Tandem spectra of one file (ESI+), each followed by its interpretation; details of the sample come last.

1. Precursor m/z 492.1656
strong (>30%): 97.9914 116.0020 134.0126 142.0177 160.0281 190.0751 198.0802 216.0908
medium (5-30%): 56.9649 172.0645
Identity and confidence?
Likely calcium adduct ion: CaC17H37O11Cl+. Confidence 0.58. Collision energy 60.

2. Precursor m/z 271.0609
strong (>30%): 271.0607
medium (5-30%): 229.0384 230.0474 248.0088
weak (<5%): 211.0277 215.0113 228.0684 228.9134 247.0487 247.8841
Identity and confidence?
Likely iron adduct ion: FeC9H17N3O3+. Confidence 0.60. Collision energy 15.

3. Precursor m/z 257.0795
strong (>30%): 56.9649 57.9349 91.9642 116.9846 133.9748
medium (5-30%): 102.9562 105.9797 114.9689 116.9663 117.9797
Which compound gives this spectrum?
No annotation. Collision energy 80.

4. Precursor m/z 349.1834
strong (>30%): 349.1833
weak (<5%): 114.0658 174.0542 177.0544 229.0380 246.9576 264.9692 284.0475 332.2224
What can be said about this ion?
Best ion formula, uncertain: C14H30NaO8+. This ion alone may not settle the call. Collision energy 30.

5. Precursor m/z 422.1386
strong (>30%): 301.1187 [C16H17N2O4+ (loss of C3H7NO2S)] 422.1387 [C19H24N3O6S+ precursor]
medium (5-30%): 241.0643 283.1083 [C16H15N2O3+ (loss of C3H9NO3S)] 318.0568 [C16H14O5S+•]
weak (<5%): 246.1127 [C14H16NO3+ (loss of C5H8N2O3S)] 333.0902 361.1216 [C18H21N2O4S+ (loss of CH3NO2)] 378.1483 404.1276
Best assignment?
Likely formula C19H23N3O6S ([M+H]+, ion C19H24N3O6S+). A better scan would help confirm this. Confidence 0.78. Collision energy 15.

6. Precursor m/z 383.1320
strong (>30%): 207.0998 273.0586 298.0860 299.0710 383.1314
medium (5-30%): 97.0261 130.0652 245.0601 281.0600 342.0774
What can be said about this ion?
Likely formula C16H24O9 ([M+Na]+, ion C16H24NaO9+). Collision energy 25.

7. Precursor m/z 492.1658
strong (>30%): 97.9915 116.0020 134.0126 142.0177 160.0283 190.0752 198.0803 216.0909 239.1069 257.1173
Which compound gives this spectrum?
Likely calcium adduct ion: CaC17H37O11Cl+. Confidence 0.58. Collision energy 50.

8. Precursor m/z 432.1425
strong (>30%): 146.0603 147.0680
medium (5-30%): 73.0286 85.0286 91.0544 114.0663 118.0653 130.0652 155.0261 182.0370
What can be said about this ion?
Reads as siloxane background ion. Confidence 0.95. Collision energy 80.

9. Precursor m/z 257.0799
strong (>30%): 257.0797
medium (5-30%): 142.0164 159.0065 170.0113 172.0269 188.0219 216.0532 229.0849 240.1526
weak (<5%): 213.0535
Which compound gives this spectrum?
Formula candidates: C9H14N4O3P+ (score 0.20, explains 87%). Losses from the precursor: CO to 229.0849. Collision energy 20.

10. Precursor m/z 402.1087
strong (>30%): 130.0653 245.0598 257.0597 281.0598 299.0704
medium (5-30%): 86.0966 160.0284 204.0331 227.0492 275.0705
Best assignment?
Fragments with one fitting formula: 130.0653 C9H8N+, 86.0966 C5H12N+. Possible markers: 130.0653 (indole methylene), 86.0966 (leucine or isoleucine immonium). Collision energy 50.

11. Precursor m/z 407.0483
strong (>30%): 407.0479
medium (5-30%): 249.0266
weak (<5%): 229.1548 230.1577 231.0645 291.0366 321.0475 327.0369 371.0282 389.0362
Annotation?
Losses from the precursor: 2 H2O to 371.0282, C3H2O3 to 321.0475. Collision energy 10.

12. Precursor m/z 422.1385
strong (>30%): 301.1191 [C16H17N2O4+ (loss of C3H7NO2S)] 422.1388 [C19H24N3O6S+ precursor]
medium (5-30%): 318.0560 [C16H14O5S+•] 387.1645
weak (<5%): 178.2274 211.1326 [C12H19O3+] 228.1590 241.0638 362.0469 369.1537
What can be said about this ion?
Likely formula C19H23N3O6S ([M+H]+, ion C19H24N3O6S+). A better scan would help confirm this. Confidence 0.78. Collision energy 10.

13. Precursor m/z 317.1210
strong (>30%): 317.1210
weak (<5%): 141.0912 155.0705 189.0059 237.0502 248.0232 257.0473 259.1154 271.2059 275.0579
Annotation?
The ion is C12H22NaO8+. A better scan would help confirm this. Collision energy 20.

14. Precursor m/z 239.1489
strong (>30%): 85.0282 [C4H5O2+ (loss of C6H18O4)] 89.0595 [C4H9O2+ (loss of C6H14O4)] 114.0660
medium (5-30%): 133.0858 [C6H13O3+ (loss of C4H10O3)] 137.0595 [C8H9O2+ (loss of C2H14O4)] 155.0700 [C8H11O3+ (loss of C2H12O3)] 212.0005 214.0655 216.0142 230.0603
Identity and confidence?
Likely formula C10H22O6 ([M+H]+, ion C10H23O6+). Confidence 0.84. Collision energy 30.
Structure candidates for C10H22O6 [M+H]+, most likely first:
- pentaethylene glycol, OCCOCCOCCOCCOCCO, p=0.31
- other, p=0.69

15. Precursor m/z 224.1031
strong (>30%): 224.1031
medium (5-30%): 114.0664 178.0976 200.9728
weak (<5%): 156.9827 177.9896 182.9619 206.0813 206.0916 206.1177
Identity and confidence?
Best ion formula, uncertain: C10H14N3O3+. Collision energy 15.

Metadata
Organism listed for the study: Homo sapiens
Title: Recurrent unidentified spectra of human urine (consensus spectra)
